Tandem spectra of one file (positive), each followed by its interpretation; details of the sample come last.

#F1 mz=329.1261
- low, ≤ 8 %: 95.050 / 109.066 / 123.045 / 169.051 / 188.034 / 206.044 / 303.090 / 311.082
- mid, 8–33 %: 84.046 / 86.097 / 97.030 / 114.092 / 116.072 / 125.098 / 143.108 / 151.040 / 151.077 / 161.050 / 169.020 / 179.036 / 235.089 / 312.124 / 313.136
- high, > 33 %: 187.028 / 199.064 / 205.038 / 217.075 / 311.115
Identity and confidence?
Neutral losses: H2O to 311.115. Small ions: 114.092 C6H12NO+, 86.097 C5H12N+. Possible markers: 86.097 (leucine or isoleucine immonium). tR 62 s.

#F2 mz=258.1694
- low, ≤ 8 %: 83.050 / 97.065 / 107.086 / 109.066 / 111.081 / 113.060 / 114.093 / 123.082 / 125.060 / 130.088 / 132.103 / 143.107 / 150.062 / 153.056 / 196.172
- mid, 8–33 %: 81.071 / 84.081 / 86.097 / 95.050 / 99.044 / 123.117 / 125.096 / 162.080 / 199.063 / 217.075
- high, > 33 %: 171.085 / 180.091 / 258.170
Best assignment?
Best ion formula, uncertain: C13H24NO4+. A better scan would help confirm this. tR 62 s.

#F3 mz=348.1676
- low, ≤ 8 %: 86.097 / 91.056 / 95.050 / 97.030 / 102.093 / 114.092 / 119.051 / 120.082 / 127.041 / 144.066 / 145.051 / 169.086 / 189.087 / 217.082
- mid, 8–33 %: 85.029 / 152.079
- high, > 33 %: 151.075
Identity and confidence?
Small ions: 86.097 C5H12N+, 85.029 C4H5O2+. tR 63 s.

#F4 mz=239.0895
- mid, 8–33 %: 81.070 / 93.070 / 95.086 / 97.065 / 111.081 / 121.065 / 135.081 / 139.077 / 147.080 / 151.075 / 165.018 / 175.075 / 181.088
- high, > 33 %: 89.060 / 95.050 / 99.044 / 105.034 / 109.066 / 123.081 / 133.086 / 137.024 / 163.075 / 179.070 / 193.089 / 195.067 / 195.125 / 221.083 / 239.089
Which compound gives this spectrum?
Small ions: 133.086 C6H13O3+, 121.065 C8H9O+, 111.081 C7H11O+, 99.044 C5H7O2+, 97.065 C6H9O+, 95.086 C7H11+, 95.050 C6H7O+, 93.070 C7H9+, 89.060 C4H9O2+, 81.070 C6H9+. Possible markers: 133.086 (polyethylene glycol unit), 89.060 (polyethylene glycol unit). tR 72 s.

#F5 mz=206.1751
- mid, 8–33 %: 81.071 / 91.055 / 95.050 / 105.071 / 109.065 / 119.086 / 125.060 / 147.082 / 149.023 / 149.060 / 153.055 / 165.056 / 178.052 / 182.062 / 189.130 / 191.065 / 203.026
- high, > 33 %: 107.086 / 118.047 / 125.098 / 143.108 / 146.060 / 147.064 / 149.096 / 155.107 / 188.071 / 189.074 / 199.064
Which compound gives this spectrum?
Best ion formula, uncertain: C10H24NO3+. Some main peaks are unassigned, so the spectrum may be mixed. tR 60 s.

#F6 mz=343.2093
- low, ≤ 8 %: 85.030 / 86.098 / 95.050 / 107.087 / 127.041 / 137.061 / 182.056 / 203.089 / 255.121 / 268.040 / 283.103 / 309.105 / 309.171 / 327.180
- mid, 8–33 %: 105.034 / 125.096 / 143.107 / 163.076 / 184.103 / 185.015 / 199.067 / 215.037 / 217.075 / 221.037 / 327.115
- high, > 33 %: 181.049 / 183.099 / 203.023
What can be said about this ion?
Best ion formula, uncertain: C16H32NaO6+. tR 60 s.
Fragment ions: m/z 105.034 C7H5O+ | m/z 143.107 C8H15O2+ | m/z 163.076 C10H11O2+ | m/z 183.099 C8H16NaO3+ | m/z 203.089 C7H16NaO5+

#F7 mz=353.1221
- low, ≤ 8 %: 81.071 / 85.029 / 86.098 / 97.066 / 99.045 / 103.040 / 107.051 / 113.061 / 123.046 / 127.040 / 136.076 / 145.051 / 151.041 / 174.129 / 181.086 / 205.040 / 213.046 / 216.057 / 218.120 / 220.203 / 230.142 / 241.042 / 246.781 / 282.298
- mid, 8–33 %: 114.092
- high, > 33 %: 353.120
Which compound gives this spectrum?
Small ions: 136.076 C8H10NO+, 114.092 C6H12NO+. tR 65 s.

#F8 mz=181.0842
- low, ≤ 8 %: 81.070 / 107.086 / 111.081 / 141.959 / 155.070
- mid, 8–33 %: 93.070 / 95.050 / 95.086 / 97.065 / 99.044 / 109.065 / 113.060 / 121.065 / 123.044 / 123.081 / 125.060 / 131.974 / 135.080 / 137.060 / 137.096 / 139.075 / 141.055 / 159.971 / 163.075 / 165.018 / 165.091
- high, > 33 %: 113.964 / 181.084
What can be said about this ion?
Best ion formula, uncertain: C8H14NaO3+. This spectrum alone may not be enough to confirm it. tR 69 s.
Fragment ions: m/z 81.070 C6H9+ | m/z 93.070 C7H9+ loss of CH5NaO3 | m/z 95.050 C6H7O+ loss of C2H7NaO2 | m/z 95.086 C7H11+ loss of CH3NaO3 | m/z 97.065 C6H9O+ loss of C2H5NaO2 | m/z 99.044 C5H7O2+ loss of C3H7NaO | m/z 107.086 C8H11+ loss of H3NaO3 | m/z 109.065 C7H9O+ loss of CH5NaO2 | m/z 111.081 C7H11O+ loss of CH3NaO2 | m/z 113.060 C6H9O2+ loss of C2H5NaO | m/z 121.065 C8H9O+ loss of H5NaO2 | m/z 125.060 C7H9O2+ loss of CH5NaO | m/z 139.075 C8H11O2+ loss of H3NaO | m/z 181.084 C8H14NaO3+ precursor

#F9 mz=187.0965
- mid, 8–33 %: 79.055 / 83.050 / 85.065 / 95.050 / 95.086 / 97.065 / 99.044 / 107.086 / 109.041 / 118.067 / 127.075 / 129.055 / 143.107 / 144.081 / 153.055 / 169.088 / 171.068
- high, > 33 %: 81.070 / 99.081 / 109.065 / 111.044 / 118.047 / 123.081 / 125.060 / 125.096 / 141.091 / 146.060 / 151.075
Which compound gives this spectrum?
Ion C9H15O4+, likely [M+H]+ of C9H14O4; structure open. tR 59 s.
Fragment ions: m/z 79.055 C6H7+ | m/z 81.070 C6H9+ | m/z 83.050 C5H7O+ | m/z 85.065 C5H9O+ | m/z 95.050 C6H7O+ loss of C3H8O3 | m/z 95.086 C7H11+ loss of C2H4O4 | m/z 97.065 C6H9O+ loss of C3H6O3 | m/z 99.044 C5H7O2+ loss of C4H8O2 | m/z 99.081 C6H11O+ loss of C3H4O3 | m/z 107.086 C8H11+ loss of CH4O4 | m/z 109.065 C7H9O+ loss of C2H6O3 | m/z 111.044 C6H7O2+ loss of C3H8O2 | m/z 125.060 C7H9O2+ loss of C2H6O2 | m/z 127.075 C7H11O2+ loss of C2H4O2 | m/z 129.055 C6H9O3+ loss of C3H6O | m/z 141.091 C8H13O2+ loss of CH2O2 | m/z 143.107 C8H15O2+ loss of CO2 | m/z 151.075 C9H11O2+ loss of 2 H2O | m/z 153.055 C8H9O3+ loss of CH6O

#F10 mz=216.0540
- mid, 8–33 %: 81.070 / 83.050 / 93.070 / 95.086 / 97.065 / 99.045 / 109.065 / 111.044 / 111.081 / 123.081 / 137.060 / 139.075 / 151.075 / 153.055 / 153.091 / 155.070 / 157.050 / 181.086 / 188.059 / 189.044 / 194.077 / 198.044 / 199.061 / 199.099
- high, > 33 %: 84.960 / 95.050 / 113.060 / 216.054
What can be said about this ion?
Neutral losses: H2O to 198.044, HCN to 189.044, CO to 188.059. Small ions: 155.070 C8H11O3+, 153.055 C8H9O3+, 137.060 C8H9O2+, 113.060 C6H9O2+, 111.081 C7H11O+, 111.044 C6H7O2+, 109.065 C7H9O+, 99.045 C5H7O2+, 97.065 C6H9O+, 95.050 C6H7O+, 83.050 C5H7O+, 81.070 C6H9+. tR 66 s.

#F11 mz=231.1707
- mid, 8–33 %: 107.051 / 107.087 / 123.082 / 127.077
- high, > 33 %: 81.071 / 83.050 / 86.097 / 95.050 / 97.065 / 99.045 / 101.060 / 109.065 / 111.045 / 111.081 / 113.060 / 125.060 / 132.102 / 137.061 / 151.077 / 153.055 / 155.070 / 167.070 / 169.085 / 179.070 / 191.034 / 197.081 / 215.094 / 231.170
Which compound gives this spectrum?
Ion formula C11H23N2O3+; adduct and structure open. A better scan would help confirm this. tR 72 s.

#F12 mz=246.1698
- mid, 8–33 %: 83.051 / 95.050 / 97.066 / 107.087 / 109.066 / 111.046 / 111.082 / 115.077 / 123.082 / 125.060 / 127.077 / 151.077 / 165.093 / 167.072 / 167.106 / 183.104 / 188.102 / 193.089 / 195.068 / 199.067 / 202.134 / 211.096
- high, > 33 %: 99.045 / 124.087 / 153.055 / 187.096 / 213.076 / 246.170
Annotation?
Ion formula C12H24NO4+; adduct and structure open. tR 69 s.

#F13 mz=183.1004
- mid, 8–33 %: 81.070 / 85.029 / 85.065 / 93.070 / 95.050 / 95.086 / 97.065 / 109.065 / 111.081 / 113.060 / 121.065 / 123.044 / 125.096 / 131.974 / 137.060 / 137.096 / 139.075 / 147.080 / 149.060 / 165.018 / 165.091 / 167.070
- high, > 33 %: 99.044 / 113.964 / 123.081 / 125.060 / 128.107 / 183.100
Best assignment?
Ion formula C6H11N6O+; adduct and structure open. tR 68 s.

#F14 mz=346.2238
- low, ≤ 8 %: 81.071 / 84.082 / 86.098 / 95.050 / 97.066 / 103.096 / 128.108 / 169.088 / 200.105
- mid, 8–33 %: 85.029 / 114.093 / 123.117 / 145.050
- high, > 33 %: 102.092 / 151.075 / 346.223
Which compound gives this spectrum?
Best ion formula, uncertain: C17H32NO6+. A better scan would help confirm this. tR 68 s.
Fragment ions: m/z 85.029 C4H5O2+ | m/z 102.092 C5H12NO+ | m/z 123.117 C9H15+ | m/z 145.050 C6H9O4+ | m/z 151.075 C9H11O2+ | m/z 346.223 C17H32NO6+ precursor
Chance of each structure for C17H31NO6 [M+H]+: 9% CC1(C)CC(OC(=O)CCC(=O)OCCO)CC(C)(C)N1CCO (in silico) | 3% CC1(C)CC(OCCOC(=O)CCC(=O)O)CC(C)(C)N1CCO (in silico) | 88% other

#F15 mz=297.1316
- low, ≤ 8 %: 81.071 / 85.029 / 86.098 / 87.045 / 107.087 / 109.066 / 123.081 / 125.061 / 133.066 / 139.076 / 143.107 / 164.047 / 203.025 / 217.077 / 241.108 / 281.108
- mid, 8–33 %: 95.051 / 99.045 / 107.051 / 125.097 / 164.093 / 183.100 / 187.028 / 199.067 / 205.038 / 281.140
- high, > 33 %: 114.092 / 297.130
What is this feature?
Small ions: 164.093 C7H10N5+, 139.076 C8H11O2+, 114.092 C6H12NO+. tR 62 s.

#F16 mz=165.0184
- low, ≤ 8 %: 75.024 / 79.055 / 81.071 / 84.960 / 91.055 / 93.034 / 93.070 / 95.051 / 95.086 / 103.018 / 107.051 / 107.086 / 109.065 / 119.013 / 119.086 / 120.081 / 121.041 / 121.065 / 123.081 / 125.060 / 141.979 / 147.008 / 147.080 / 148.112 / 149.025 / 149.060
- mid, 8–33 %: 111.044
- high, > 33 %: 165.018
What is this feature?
Neutral losses: H2O to 147.008, CH2O2 to 119.013. Small ions: 93.034 C6H5O+. tR 70 s.

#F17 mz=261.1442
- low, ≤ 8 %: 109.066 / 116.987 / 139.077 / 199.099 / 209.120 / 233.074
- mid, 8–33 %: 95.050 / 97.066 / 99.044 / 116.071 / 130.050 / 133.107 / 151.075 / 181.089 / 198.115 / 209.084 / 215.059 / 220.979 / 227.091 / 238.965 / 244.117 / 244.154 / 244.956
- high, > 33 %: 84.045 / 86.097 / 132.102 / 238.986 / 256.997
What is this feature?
Neutral losses: NH3 to 244.117, C5H7NO3 to 132.102. Small ions: 132.102 C6H14NO2+, 130.050 C5H8NO3+, 116.071 C5H10NO2+, 99.044 C5H7O2+, 95.050 C6H7O+, 86.097 C5H12N+, 84.045 C4H6NO+. Possible markers: 86.097 (leucine or isoleucine immonium), 84.045 (glutamate or glutamine fragment). tR 71 s.

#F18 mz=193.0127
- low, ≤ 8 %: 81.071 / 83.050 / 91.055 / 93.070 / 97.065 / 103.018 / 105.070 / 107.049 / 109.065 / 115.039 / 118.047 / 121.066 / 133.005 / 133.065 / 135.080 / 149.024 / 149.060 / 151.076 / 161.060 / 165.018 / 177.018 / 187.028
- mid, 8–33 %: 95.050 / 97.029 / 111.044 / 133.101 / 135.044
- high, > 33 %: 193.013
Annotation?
Neutral losses: CO to 165.018. Small ions: 115.039 C5H7O3+, 97.029 C5H5O2+. tR 63 s.

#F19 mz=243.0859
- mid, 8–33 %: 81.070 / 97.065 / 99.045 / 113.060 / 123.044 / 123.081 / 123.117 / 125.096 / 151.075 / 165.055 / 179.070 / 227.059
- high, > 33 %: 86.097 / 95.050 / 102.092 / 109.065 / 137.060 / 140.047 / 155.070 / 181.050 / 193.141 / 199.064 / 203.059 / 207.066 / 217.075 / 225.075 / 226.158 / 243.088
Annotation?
Neutral losses: H2O to 225.075, 2 H2O to 207.066, CH2O2 + H2O to 179.070. Small ions: 155.070 C8H11O3+, 123.044 C7H7O2+, 113.060 C6H9O2+, 109.065 C7H9O+, 99.045 C5H7O2+, 97.065 C6H9O+, 95.050 C6H7O+, 81.070 C6H9+. tR 65 s.

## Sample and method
Source given for the study: Bike
Instrument: Q Exactive
Study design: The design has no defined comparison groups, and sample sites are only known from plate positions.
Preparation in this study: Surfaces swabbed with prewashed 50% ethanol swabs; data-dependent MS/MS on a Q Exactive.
Sample: setting: bike and helmet surfaces; extract: 50% ethanol swab; material: swab of bike, helmet or lock surface
Title: Wide MS Course Human Habitat Group 1
